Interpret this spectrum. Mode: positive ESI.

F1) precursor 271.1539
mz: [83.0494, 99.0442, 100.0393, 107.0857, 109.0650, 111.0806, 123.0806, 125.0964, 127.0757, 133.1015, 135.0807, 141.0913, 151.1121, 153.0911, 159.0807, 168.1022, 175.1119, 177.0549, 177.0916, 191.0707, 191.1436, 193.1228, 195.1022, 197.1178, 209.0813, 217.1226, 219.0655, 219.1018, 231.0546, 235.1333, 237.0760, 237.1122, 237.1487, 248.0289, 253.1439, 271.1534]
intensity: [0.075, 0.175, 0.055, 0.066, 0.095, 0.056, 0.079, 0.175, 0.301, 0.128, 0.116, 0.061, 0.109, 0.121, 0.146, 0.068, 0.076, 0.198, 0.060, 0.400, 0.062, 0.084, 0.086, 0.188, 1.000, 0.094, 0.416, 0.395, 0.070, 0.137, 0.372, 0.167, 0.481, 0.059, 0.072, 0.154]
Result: Ion formula probably C14H23O5+. A better scan would help confirm this. Observed at 2.7 min.
Peaks:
271.1534: C14H23O5+ precursor
253.1439: C14H21O4+
237.1122: C13H17O4+
235.1333: C14H19O3+
219.1018: C13H15O3+
217.1226: C14H17O2+
209.0813: C11H13O4+
197.1178: C11H17O3+
195.1022: C11H15O3+
193.1228: C12H17O2+
191.1436: C13H19O+
191.0707: C11H11O3+
177.0916: C11H13O2+
175.1119: C12H15O+
159.0807: C11H11O+
153.0911: C9H13O2+
151.1121: C10H15O+
141.0913: C8H13O2+
135.0807: C9H11O+
133.1015: C10H13+
127.0757: C7H11O2+
125.0964: C8H13O+
123.0806: C8H11O+
111.0806: C7H11O+
109.0650: C7H9O+
107.0857: C8H11+
99.0442: C5H7O2+
83.0494: C5H7O+

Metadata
Species: Homo sapiens
Acquired on: Q Exactive
Study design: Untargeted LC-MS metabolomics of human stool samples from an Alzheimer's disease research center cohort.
Material: stool
Title: U19 Stanford ADRC Samples
